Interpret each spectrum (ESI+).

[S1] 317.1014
257.0786  999 = C15H13O4+; 235.0988  185; 174.0659  99; 281.8889  96; 217.0867  90; 225.0083  79; 258.3037  34; 299.1643  33
ID: Best ion formula, uncertain: C15H18NaO6+. Retention time: 287 s.
Chance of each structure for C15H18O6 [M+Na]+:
- COc1cc(O)c2c(c1C)C(C)(C(C)OC(C)=O)OC2=O (11%)
- other (89%)

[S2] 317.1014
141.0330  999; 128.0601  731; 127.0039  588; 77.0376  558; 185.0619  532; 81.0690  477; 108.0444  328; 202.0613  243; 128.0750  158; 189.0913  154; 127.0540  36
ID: Small ions: 108.0444 C6H6NO+, 81.0690 C6H9+, 77.0376 C6H5+. Retention time: 287 s.

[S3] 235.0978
235.0961  999 = C13H15O4+ (precursor); 217.0852  941 = C13H13O3+; 157.0656  209; 218.1422  62; 217.1562  50; 101.0583  44 = C5H9O2+; 189.0936  41
ID: The ion is C13H15O4+. A better scan would help confirm this. Retention time: 289 s.
Chance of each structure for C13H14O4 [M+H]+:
- 2-Methoxyanofinic acid, COc1cc2c(cc1C(=O)O)C=CC(C)(C)O2 (7%)
- 5-methoxy-2,2-dimethylchromene-6-carboxylic acid, COc1c(C(=O)O)ccc2c1C=CC(C)(C)O2 (3%)
- Clearanol C, C=C1OC(=O)c2c(O)cc(OC)c(C)c2C1C (3%)
- other (87%)

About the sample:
Organism or sample type: Aspergillus parvulus
MS platform: 6545 Q-TOF LC/MS
Sample metadata: medium: potato dextrose agar; strain: IBT 22039; setting: agar plate screening
Dataset: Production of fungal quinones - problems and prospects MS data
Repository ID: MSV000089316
